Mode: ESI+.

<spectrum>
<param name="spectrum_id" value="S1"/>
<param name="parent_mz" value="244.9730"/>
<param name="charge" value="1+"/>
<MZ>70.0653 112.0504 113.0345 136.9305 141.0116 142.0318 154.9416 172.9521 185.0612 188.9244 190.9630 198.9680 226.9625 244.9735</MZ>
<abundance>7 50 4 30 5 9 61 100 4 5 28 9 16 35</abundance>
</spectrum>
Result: Reads as inorganic or metal-containing ion. RT = 0.3 min

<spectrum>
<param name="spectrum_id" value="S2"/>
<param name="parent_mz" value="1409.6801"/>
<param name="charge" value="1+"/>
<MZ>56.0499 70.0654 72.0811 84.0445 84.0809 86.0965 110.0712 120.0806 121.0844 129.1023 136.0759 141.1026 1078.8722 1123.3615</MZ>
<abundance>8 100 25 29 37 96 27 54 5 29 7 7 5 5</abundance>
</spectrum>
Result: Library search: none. No confident formula. Small ions: 129.1023 C6H13N2O+, 120.0806 C8H10N+, 110.0712 C5H8N3+, 86.0965 C5H12N+, 84.0809 C5H10N+, 84.0445 C4H6NO+, 72.0811 C4H10N+, 70.0654 C4H8N+. RT = 4.6 min

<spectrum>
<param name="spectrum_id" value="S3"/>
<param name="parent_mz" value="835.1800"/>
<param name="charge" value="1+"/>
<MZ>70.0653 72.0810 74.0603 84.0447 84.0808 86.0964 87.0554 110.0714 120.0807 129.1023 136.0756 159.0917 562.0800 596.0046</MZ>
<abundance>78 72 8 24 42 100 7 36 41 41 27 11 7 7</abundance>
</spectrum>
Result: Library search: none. No confident formula. Small ions: 136.0756 C8H10NO+, 129.1023 C6H13N2O+, 120.0807 C8H10N+, 110.0714 C5H8N3+, 86.0964 C5H12N+, 84.0808 C5H10N+, 72.0810 C4H10N+, 70.0653 C4H8N+. RT = 4.9 min

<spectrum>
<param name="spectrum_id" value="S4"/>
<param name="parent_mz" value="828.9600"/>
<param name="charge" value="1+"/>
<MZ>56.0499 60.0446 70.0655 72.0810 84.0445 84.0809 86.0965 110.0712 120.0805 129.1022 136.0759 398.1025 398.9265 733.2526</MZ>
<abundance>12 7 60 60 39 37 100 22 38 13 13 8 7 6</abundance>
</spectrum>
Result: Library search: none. No confident formula. Small ions: 136.0759 C8H10NO+, 120.0805 C8H10N+, 110.0712 C5H8N3+, 86.0965 C5H12N+, 84.0809 C5H10N+, 84.0445 C4H6NO+, 72.0810 C4H10N+, 70.0655 C4H8N+. RT = 5.0 min

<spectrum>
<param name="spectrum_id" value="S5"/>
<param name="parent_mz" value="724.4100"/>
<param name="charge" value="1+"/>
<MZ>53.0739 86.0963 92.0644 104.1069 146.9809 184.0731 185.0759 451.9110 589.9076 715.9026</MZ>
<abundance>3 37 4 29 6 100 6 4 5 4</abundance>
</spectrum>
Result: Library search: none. No confident formula. Small ions: 104.1069 C5H14NO+, 86.0963 C5H12N+. RT = 6.8 min

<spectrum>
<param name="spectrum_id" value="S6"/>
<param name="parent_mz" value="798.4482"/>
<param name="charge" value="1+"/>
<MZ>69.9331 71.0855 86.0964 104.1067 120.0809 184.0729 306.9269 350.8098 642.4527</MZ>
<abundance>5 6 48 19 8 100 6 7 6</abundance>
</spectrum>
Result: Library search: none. No confident formula. Small ions: 120.0809 C8H10N+, 104.1067 C5H14NO+, 86.0964 C5H12N+, 71.0855 C5H11+. RT = 6.8 min

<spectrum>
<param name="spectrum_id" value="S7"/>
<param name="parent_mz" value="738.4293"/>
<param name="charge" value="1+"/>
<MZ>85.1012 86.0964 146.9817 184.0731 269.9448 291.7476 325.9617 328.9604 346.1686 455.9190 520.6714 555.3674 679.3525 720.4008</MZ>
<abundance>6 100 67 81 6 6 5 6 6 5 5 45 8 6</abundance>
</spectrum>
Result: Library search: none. No confident formula. Small ions: 86.0964 C5H12N+, 85.1012 C6H13+. RT = 7.0 min

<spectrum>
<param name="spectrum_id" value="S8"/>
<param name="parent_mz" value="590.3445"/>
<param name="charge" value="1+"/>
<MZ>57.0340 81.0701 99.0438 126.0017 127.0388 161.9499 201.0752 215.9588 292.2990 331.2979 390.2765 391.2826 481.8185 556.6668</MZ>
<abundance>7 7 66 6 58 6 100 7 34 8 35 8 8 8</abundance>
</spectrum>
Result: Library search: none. No confident formula. Small ions: 127.0388 C6H7O3+, 99.0438 C5H7O2+, 81.0701 C6H9+, 57.0340 C3H5O+. RT = 7.1 min

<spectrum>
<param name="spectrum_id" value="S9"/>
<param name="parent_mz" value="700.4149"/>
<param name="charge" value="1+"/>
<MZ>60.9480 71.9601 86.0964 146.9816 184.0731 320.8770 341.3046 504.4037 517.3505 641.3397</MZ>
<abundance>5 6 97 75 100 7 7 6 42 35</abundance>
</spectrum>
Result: Best ion formula, uncertain: C34H64NNaO10P+. Likely class: Glycerophospholipids. RT = 7.1 min

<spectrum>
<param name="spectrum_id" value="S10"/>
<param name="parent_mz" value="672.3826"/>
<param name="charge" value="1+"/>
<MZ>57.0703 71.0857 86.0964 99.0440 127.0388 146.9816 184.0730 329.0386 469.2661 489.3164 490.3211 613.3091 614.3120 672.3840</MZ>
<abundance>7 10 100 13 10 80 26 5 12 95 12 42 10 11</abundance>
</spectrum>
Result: Probably PC 24:2;O2, C32H60NO10P, as [M+Na]+. RT = 7.5 min

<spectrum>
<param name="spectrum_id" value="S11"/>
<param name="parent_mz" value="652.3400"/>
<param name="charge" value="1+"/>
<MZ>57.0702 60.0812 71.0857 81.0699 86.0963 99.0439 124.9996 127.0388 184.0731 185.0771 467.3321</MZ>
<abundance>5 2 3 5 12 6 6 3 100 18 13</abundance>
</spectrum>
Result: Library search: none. No confident formula. Small ions: 99.0439 C5H7O2+, 86.0963 C5H12N+, 81.0699 C6H9+. RT = 7.5 min

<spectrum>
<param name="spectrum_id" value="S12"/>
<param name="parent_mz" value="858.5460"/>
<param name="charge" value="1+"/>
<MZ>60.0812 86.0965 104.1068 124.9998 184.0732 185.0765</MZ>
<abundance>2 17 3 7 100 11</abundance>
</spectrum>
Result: Best ion formula, uncertain: C43H82NNaO12P+. Another ion of the same compound would help confirm this. RT = 7.6 min

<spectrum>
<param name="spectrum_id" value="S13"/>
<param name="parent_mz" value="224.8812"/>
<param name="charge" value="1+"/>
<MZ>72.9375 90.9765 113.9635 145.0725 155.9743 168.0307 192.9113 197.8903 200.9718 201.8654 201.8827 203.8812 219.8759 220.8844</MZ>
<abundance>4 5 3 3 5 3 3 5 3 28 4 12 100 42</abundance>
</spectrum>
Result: Reads as inorganic or metal-containing ion. RT = 12.2 min

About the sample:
Organism or sample type: Mus musculus
Acquired on: Q Exactive
Preparation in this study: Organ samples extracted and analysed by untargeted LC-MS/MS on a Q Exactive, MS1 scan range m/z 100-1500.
Sex: female
Material: heart
Title: ABX 3D Mouse Plates 22-28
